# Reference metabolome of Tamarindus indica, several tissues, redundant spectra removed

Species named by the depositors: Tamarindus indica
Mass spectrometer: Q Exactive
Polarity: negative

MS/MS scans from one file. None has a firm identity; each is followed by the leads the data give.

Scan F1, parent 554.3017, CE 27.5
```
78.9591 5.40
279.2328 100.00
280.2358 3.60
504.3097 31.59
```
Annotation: Probably LPC 18:2, C26H50NO7P, as [M+Cl]-.
Peak formulas, by exact mass: 279.2328 C18H31O2-

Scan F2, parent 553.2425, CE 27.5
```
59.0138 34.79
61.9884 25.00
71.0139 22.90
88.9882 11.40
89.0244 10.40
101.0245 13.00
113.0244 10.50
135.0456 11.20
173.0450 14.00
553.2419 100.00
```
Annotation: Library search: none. No confident formula. By mass alone: 113.0244 C5H5O3-, 101.0245 C4H5O3-, 89.0244 C3H5O3-, 71.0139 C3H3O2-, 59.0138 C2H3O2-. Often a marker: 113.0244 (hexuronic acid or hexose fragment), 89.0244 (lactate); isomers are possible.

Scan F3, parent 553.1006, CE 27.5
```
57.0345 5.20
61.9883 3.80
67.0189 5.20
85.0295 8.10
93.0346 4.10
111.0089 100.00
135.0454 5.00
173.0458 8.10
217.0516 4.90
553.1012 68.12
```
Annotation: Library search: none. No confident formula. By mass alone: 173.0458 C7H9O5-, 111.0089 C5H3O3-, 85.0295 C4H5O2-, 67.0189 C4H3O-, 57.0345 C3H5O-.

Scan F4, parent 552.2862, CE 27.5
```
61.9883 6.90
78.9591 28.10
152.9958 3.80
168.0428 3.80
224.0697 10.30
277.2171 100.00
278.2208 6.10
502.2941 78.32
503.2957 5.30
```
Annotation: Tentatively the lipid LPC 18:3 (C26H48NO7P, [M+Cl]-).
Peak formulas, by exact mass: 277.2171 C18H29O2-

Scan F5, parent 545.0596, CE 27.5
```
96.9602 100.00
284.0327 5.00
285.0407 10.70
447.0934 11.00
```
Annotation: Likely inorganic or metal-containing ion.

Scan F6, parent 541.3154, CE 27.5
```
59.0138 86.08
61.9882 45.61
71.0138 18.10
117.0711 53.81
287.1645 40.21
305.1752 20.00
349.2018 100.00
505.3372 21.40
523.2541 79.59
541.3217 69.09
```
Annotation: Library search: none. No confident formula. By mass alone: 117.0711 C9H9-, 71.0138 C3H3O2-, 59.0138 C2H3O2-.

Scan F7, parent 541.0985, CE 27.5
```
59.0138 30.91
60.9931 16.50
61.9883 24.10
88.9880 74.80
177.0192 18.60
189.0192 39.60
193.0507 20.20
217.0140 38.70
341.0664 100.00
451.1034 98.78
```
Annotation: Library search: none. No confident formula. By mass alone: 59.0138 C2H3O2-.

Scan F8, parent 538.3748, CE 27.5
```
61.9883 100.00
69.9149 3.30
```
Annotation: Tentative composition C30H52NO7-.

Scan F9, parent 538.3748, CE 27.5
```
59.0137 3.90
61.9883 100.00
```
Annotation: Tentative composition C30H52NO7-.

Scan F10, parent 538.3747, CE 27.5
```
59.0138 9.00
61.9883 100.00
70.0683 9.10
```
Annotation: Tentative composition C30H52NO7-.
Peak formulas, by exact mass: 59.0138 C2H3O2-

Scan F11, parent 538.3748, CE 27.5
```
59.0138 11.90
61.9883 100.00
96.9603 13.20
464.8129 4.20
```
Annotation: Tentative composition C30H52NO7-.
Peak formulas, by exact mass: 59.0138 C2H3O2-

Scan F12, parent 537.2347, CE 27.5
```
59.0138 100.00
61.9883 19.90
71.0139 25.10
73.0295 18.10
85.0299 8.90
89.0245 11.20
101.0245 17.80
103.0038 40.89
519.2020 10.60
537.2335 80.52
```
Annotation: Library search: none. No confident formula. By mass alone: 103.0038 C3H3O4-, 101.0245 C4H5O3-, 89.0245 C3H5O3-, 85.0299 C4H5O2-, 73.0295 C3H5O2-, 71.0139 C3H3O2-, 59.0138 C2H3O2-.

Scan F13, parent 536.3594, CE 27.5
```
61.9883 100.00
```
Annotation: Tentative composition C30H50NO7-.

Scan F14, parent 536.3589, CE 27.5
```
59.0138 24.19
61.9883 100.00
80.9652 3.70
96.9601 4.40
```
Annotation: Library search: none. Formula candidates: C30H50NO7-, score 0.78. By mass alone: 59.0138 C2H3O2-.

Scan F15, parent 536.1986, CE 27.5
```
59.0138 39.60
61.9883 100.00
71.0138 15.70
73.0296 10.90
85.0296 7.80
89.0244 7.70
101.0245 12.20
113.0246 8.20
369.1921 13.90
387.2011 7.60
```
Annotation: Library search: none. No confident formula. By mass alone: 113.0246 C5H5O3-, 101.0245 C4H5O3-, 89.0244 C3H5O3-, 85.0296 C4H5O2-, 73.0296 C3H5O2-, 71.0138 C3H3O2-, 59.0138 C2H3O2-.
